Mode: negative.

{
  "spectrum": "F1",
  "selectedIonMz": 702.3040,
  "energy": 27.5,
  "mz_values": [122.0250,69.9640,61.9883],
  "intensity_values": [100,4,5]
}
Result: Candidate ion formulas, none certain: C38H44N3O10- (64% of fragment height).

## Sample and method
Species named by the depositors: Scutellaria barbata
Acquired on: Q Exactive
Data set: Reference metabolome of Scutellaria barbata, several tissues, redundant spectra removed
